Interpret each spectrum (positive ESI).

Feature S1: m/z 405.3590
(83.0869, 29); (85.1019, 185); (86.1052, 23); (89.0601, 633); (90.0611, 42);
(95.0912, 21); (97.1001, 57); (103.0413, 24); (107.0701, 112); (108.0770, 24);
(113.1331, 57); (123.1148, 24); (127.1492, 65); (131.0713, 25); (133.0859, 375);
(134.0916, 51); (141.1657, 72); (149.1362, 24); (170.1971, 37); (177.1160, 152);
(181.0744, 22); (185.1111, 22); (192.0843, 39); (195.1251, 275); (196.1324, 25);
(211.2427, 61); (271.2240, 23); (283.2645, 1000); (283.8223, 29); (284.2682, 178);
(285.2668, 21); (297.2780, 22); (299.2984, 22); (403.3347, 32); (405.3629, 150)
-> Best ion formula, uncertain: C23H49O5+. A better scan would help confirm this. RT 373 s.

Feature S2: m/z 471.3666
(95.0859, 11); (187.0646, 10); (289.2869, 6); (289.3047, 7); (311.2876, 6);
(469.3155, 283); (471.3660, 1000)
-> Composition C25H52NaO6+; not identified further. Another ion of the same compound would help confirm this. RT 370 s.

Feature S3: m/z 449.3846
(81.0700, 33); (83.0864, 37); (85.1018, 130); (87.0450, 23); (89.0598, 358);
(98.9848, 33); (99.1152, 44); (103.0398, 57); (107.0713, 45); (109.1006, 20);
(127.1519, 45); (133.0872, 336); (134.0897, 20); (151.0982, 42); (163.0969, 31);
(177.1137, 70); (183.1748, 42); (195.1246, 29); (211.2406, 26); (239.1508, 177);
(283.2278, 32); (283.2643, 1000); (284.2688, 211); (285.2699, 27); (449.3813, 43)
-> Best ion formula, uncertain: C25H53O6+. A better scan would help confirm this. RT 369 s.

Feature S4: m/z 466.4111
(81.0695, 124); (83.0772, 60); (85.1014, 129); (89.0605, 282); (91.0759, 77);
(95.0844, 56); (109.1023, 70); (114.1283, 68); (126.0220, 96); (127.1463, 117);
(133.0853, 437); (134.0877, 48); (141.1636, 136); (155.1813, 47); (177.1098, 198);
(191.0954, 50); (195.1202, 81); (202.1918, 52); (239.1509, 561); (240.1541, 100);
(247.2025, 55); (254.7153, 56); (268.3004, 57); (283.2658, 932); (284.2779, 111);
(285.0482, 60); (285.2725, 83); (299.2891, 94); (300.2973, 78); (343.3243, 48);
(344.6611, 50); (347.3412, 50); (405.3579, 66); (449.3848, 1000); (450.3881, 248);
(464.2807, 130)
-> Best ion formula, uncertain: C25H56NO6+. A better scan would help confirm this. RT 369 s.

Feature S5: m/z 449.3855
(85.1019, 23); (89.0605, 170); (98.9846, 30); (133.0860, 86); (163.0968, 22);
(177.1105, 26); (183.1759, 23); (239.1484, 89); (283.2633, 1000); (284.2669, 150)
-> Best ion formula, uncertain: C25H53O6+. Another ion of the same compound would help confirm this. Some main peaks are unassigned, so the spectrum may be mixed. RT 371 s.

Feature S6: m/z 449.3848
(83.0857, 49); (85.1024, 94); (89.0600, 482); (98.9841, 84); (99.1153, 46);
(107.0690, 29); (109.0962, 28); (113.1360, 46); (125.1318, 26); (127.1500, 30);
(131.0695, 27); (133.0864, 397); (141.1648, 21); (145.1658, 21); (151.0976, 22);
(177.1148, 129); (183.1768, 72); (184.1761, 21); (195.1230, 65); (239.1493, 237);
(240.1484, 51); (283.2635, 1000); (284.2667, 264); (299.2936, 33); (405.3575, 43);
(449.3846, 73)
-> Composition C25H53O6+; not identified further. Some main peaks are unassigned, so the spectrum may be mixed. RT 368 s.

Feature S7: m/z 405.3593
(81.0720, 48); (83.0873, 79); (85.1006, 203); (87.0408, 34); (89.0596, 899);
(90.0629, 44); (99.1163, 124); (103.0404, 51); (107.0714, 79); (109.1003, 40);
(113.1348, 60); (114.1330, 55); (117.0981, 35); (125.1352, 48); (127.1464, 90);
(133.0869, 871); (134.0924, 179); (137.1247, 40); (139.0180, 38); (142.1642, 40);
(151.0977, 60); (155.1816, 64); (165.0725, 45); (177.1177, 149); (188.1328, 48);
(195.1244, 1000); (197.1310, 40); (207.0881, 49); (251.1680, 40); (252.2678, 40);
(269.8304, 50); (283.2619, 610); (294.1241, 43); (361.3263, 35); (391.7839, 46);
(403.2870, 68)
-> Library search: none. Formula: undetermined. By mass alone: 99.1163 C7H15+, 89.0596 C4H9O2+, 85.1006 C6H13+. RT 375 s.

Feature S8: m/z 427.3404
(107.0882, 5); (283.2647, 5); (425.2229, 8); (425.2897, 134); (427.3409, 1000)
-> Composition C23H48NaO5+; not identified further. Another ion of the same compound would help confirm this. RT 373 s.

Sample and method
Sample origin: Homo sapiens
Acquired on: maXis
Extract: 90% ethanol
Material: feces (swab extract)
Title: AMG 500 09202016
MassIVE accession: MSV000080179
